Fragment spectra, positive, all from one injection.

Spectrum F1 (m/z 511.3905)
107.0900;0.11
119.0848;0.10 <C9H11+>
120.0816;0.10 <C8H10N+>
131.0873;0.11
133.1048;0.13
137.1075;1.00 <C8H13N2+>
145.1037;0.11
147.1167;0.10 <C11H15+>
149.0934;0.12
157.1053;0.11
159.1178;0.10 <C12H15+>
161.1288;0.11 <C7H17N2O2+>
165.0913;0.10 <C10H13O2+>
169.1030;0.11
175.1469;0.11 <C13H19+>
180.1020;0.14 <C10H14NO2+>
185.1312;0.15 <C14H17+>
189.1253;0.10
211.1495;0.11 <C16H19+>
215.1801;0.13 <C16H23+>
225.1575;0.14
229.1602;0.10 <C16H21O+>
239.1830;0.12
281.2265;0.10 <C21H29+>
321.2603;0.23
322.2653;0.11 <C24H34+•>
339.2696;0.35 <C24H35O+>
340.2736;0.12
457.3594;0.19 <C32H45N2+ (3 H2O lost)>
458.3609;0.10 <C29H48NO3+ (C3H3N lost)>
475.3702;0.60 <C32H47N2O+ (2 H2O lost)>
476.3755;0.34 <C32H48N2O+•>
477.3244;0.10
493.3805;0.37 <C32H49N2O2+ (H2O lost)>
494.3807;0.11
511.3874;0.11 <C32H51N2O3+ (precursor)>
ID: [M+H]+ of C32H50N2O3; a weak lead is CC(CCC(=O)NCCNc1ccccc1)C1CCC2C3CCC4CC(O)CCC4(C)C3CC(O)C12C or something close to it. Class: Steroids and steroid derivatives. Estimated probability 0.50. RT 496 s.

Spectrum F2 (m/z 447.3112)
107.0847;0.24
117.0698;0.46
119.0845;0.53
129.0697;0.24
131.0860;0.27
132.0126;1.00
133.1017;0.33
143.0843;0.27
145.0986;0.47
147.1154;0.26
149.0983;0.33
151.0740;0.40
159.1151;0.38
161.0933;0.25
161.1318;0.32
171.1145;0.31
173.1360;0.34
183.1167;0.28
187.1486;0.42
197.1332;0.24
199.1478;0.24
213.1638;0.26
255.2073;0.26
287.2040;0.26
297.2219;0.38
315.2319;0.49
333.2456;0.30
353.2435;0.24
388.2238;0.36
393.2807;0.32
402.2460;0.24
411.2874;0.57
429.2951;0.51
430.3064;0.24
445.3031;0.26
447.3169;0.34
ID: Likely formula C27H42O5 ([M+H]+, ion C27H43O5+). RT 499 s.

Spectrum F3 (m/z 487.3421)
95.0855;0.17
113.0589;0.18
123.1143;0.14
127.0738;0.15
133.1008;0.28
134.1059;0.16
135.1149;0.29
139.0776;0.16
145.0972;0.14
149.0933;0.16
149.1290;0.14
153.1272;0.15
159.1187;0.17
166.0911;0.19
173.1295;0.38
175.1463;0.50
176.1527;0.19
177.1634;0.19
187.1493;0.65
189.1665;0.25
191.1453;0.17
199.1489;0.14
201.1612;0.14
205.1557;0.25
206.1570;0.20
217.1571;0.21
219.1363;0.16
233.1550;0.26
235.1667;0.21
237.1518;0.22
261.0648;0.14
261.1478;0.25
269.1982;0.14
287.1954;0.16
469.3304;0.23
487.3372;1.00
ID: Precursor loses H2O to 469.3304. Low-mass fragments fit 133.1008 C10H13+, 95.0855 C7H11+. No formula scored well. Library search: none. RT 501 s.

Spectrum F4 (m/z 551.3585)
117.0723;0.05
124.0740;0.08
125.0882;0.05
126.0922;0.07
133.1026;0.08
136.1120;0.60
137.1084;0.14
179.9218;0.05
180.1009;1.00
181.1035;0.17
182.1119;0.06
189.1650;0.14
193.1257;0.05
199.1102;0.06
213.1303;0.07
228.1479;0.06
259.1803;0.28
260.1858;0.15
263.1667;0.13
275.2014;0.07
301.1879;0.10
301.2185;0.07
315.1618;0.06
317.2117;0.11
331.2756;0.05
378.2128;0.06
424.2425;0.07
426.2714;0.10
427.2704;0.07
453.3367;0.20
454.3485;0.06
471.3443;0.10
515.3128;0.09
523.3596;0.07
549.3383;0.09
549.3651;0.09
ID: Low-mass fragments fit 137.1084 C8H13N2+, 136.1120 C9H14N+, 126.0922 C7H12NO+. No formula scored well. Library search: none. RT 501 s.

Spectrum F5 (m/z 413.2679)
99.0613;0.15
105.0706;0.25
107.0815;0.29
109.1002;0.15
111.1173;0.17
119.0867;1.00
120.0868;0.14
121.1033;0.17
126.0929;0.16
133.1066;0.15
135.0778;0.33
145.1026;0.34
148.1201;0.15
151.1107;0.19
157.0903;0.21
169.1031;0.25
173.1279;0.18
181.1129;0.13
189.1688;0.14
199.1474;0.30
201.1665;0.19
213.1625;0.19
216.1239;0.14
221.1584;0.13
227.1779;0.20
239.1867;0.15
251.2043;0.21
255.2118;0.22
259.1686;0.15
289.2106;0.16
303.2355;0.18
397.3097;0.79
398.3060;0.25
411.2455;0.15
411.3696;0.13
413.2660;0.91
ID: Ion formula probably C26H37O4+. Some main peaks are unassigned, so the spectrum may be mixed. RT 511 s.

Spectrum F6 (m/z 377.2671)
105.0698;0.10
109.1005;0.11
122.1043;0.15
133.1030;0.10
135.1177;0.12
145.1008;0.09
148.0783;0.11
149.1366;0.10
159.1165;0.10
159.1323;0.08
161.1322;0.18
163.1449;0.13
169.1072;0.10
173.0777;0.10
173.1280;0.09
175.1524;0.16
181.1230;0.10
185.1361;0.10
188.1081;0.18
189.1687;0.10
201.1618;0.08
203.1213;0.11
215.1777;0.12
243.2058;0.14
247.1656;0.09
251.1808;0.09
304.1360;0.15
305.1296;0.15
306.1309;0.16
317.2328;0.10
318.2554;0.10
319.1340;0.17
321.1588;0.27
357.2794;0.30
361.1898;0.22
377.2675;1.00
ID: Ion formula probably C23H37O4+. A better scan would help confirm this. Some main peaks are unassigned, so the spectrum may be mixed. RT 512 s.

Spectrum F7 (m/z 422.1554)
121.1030;0.04 <C6H14FO+>
149.0962;0.05
149.1320;0.04
153.0686;0.04
165.0656;0.05 <C8H9N2O2+>
171.0659;0.08 <C8H11O4+>
171.1234;0.04
173.1288;0.04 <C8H17N2O2+>
175.1106;0.04
180.0803;0.05
192.0807;0.04
206.0833;0.12
207.0910;0.32 <C14H11N2+>
208.0931;0.05
235.0984;0.07
242.1071;0.11 <C14H13FN3+>
255.1183;0.04
256.1259;0.07
257.1312;0.04
258.1002;0.05
258.1218;0.05 <C14H16N3O2+>
270.0752;0.04
270.1401;1.00 <C16H17FN3+>
271.1432;0.15
272.1429;0.04
273.1094;0.04 <C17H18FS+>
282.1335;0.05 <C15H21FNOS+>
284.1555;0.18 <C17H19FN3+>
285.1570;0.06
299.1693;0.04
328.1475;0.04
342.1579;0.06
343.1649;0.04
344.1754;0.08 <C19H23FN3O2+ (CH2O2S lost)>
419.2123;0.05
422.1566;0.37 <C20H25FN3O4S+ (precursor)>
ID: Ion formula probably C20H25FN3O4S+. Estimated probability 0.65. RT 512 s.

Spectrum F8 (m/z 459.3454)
105.0692;0.23 <C8H9+>
109.1022;0.29 <C8H13+>
119.0866;0.24 <C9H11+>
121.1014;0.39 <C9H13+>
122.1004;0.18
123.1148;0.18
133.1020;0.30 <C10H13+>
145.1028;0.33
147.1150;0.18
149.0974;0.32
149.1322;0.20 <C11H17+>
157.1002;0.18 <C12H13+>
159.1157;0.14 <C12H15+>
161.1326;0.50 <C12H17+>
163.0750;0.44 <C10H11O2+>
165.0905;0.62 <C10H13O2+>
173.1307;0.20
175.1472;0.23 <C13H19+>
177.1633;1.00 <C13H21+>
178.1653;0.33
179.1474;0.16
187.1461;0.33
189.1635;0.60 <C14H21+>
190.1642;0.15
191.1776;0.17
201.1628;0.29 <C15H21+>
203.1408;0.37
203.1824;0.15
205.1593;0.26 <C14H21O+>
217.1218;0.15 <C14H17O2+>
219.1732;0.27 <C15H23O+>
337.2101;0.14
377.3231;0.14
395.3321;0.21 <C28H43O+ (CH2O2 + H2O lost)>
457.3255;0.22
459.3491;0.46 <C29H47O4+ (precursor)>
ID: Ion formula probably C29H47O4+. Estimated probability 0.55. RT 517 s.

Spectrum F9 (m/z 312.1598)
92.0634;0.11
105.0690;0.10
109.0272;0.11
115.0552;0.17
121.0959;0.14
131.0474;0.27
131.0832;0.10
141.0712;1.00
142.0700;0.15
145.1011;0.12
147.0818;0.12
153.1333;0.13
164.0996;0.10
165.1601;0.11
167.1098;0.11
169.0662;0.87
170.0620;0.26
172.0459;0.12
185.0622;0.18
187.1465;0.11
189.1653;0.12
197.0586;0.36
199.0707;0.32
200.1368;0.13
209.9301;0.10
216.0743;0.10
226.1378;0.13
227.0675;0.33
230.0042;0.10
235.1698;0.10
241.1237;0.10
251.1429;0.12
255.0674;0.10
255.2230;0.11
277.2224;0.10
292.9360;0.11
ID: Ion formula C19H22NO3+; adduct and structure open. A better scan would help confirm this. RT 519 s.

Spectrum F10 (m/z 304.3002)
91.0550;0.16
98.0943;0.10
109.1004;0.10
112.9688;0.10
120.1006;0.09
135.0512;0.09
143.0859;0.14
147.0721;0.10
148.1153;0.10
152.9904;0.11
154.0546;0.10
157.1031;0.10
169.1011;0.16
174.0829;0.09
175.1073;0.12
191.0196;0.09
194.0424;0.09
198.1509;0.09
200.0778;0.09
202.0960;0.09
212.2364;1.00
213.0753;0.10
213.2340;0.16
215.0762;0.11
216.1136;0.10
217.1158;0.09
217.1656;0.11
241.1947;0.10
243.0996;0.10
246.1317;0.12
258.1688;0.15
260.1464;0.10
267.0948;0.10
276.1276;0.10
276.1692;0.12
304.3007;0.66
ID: Ion formula C21H38N+; adduct and structure open. RT 522 s.

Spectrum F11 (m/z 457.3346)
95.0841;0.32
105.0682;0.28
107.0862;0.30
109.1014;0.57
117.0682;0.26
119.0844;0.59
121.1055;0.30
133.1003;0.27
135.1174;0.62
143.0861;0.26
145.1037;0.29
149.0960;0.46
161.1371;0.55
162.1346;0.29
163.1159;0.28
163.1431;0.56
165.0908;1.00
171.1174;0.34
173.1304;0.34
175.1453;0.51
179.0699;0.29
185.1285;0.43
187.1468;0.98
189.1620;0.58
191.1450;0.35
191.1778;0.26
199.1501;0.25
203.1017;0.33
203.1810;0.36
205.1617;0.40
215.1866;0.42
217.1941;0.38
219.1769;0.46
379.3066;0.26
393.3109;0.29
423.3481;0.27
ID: Ion formula probably C29H45O4+. RT 527 s.

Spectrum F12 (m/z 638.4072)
116.0479;0.10
134.0595;1.00 <C8H8NO+>
135.0623;0.17
142.0631;0.07
152.0711;0.76 <C8H10NO2+>
153.0646;0.13
156.0831;0.08
161.1346;0.08
177.1343;0.10
181.1034;0.08
185.1390;0.12
199.1485;0.11 <C15H19+>
203.1432;0.14 <C14H19O+>
205.1555;0.14
206.1611;0.12
221.1176;0.14 <C13H17O3+>
223.1670;0.15
231.1314;0.09
251.1748;0.13
253.1634;0.11 <C11H25O6+>
253.2005;0.11
350.1593;0.11 <C18H24NO6+>
363.1511;0.08
373.2372;0.09 <C23H33O4+>
379.2168;0.07
393.2760;0.11 <C27H37O2+>
399.6665;0.10
405.3223;0.13 <C22H45O6+>
441.3461;0.12
445.2099;0.08
451.3328;0.14
452.3139;0.09 <C29H42NO3+>
469.3306;0.17 <C30H45O4+>
487.3641;0.10
561.3192;0.09 <C35H45O6+ (C3H11NO lost)>
599.2944;0.09
ID: Ion formula probably C38H56NO7+. Estimated probability 0.80. RT 527 s.
Ranked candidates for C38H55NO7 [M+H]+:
0.05 CNc1ccccc1C(=O)OC1CC2(C)C(O)CC3(C)C4(C)CCC5C(C)(CO)C(O)CCC5(C)C4CC4OC43C2CC1(C)C=O
0.05 CNc1ccccc1C(=O)OC1CC2(C)C(O)CC3(C)C(C(=O)CC4C5(C)CCC(O)C(C)(CO)C5CCC43C)C2CC1(C)C=O
0.90 other

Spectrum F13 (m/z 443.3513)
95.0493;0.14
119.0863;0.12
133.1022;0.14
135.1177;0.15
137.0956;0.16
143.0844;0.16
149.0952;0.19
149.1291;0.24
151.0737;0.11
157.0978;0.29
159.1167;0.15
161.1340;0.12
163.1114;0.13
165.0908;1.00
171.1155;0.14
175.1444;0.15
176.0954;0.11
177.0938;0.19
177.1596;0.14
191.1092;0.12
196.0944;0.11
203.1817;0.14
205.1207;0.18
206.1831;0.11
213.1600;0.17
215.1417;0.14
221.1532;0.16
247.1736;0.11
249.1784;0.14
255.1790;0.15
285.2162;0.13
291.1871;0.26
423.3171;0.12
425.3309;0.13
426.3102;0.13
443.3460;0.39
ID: Ion formula probably C29H47O3+. RT 528 s.

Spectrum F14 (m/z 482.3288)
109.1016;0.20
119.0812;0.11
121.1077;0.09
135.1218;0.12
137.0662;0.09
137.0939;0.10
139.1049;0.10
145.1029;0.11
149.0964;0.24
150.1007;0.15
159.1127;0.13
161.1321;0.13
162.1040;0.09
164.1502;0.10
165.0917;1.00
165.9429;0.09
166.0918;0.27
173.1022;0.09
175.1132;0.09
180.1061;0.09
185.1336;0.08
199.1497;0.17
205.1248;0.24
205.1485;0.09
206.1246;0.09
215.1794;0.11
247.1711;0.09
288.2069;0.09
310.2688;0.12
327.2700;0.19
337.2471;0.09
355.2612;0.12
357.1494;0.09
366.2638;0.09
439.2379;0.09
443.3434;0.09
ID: Low-mass fragments fit 173.1022 C6H13N4O2+, 161.1321 C12H17+, 119.0812 C4H11N2O2+, 109.1016 C8H13+. No formula scored well. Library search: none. RT 532 s.

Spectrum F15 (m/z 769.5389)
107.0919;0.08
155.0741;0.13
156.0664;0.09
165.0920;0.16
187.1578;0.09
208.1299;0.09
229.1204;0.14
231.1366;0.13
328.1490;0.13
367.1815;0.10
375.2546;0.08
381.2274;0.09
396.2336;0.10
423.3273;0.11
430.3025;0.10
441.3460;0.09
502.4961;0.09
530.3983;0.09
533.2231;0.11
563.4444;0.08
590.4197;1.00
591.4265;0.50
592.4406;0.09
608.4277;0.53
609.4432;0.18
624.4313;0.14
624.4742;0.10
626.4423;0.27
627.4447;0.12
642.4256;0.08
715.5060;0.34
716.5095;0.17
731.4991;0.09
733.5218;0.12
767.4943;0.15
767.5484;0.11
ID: Precursor loses 3 H2O to 715.5060. No formula scored well. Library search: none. RT 539 s.

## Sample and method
Species: Homo sapiens
Instrument: maXis
Study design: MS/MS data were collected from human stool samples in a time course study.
Material: stool
Method: maXis instrument, MS/MS
Data set: Human Stool Study from Human Stool
